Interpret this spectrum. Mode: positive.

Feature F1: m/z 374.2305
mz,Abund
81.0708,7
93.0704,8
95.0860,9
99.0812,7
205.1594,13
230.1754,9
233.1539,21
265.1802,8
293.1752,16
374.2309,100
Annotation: Ranked ion formulas (unconfirmed): C20H33NNaO4+, score 0.10. Small ions: 99.0812 C6H11O+, 95.0860 C7H11+, 93.0704 C7H9+, 81.0708 C6H9+. Retention time: 6.3 min.

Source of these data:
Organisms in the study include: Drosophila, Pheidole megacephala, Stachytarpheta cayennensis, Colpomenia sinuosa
MS platform: Q Exactive
This injection: extract: methanol (100%); method: C18 reverse phase, positive mode, Q Exactive; latitude and longitude as deposited: 21.64 N, 158.07 W; material: seawater dissolved organic matter
Data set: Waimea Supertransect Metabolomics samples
